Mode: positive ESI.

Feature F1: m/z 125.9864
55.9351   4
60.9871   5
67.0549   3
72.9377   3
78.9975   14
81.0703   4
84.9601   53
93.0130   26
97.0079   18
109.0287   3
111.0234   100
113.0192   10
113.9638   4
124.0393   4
Reads as calcium adduct ion (CaC3H4NO2+). (p = 0.60). Eluted at 1345 s.

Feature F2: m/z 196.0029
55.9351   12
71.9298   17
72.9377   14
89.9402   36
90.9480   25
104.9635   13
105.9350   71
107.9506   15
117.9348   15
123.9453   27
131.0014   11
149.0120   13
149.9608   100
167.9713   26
Likely inorganic or metal-containing ion. (p = 0.80). Eluted at 1346 s.

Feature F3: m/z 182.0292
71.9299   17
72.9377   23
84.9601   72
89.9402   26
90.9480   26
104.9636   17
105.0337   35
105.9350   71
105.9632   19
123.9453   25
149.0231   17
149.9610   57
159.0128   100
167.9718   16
Likely inorganic or metal-containing ion. (p = 0.80). Eluted at 1346 s.

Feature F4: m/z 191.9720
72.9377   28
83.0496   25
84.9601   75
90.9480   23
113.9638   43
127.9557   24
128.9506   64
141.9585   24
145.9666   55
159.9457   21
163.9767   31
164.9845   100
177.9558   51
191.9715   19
Likely inorganic or metal-containing ion. (p = 0.80). Eluted at 1346 s.

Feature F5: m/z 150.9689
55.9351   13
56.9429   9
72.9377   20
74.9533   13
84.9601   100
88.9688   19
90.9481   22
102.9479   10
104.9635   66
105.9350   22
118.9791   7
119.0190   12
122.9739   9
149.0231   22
Likely inorganic or metal-containing ion. (p = 0.80). Eluted at 1347 s.

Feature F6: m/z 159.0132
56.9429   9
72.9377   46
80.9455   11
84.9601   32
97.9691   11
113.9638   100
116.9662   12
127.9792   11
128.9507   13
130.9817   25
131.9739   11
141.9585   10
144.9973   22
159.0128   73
Likely inorganic or metal-containing ion. (p = 0.80). Eluted at 1348 s.

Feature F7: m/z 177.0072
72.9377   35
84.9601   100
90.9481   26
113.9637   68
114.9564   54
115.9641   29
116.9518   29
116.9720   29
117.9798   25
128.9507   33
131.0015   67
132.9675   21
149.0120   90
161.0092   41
Likely inorganic or metal-containing ion. (p = 0.65). Eluted at 1348 s.

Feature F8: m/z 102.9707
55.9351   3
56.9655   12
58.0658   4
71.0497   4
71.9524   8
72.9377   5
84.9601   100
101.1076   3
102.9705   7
Likely inorganic or metal-containing ion. (p = 0.80). Eluted at 1348 s.

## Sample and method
Organism: Nelumbo nucifera
MS platform: Q Exactive
Study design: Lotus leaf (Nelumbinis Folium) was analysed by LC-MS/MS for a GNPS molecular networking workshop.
Sample: method: Q Exactive; material: leaf
Dataset: Workshop molecular network
MassIVE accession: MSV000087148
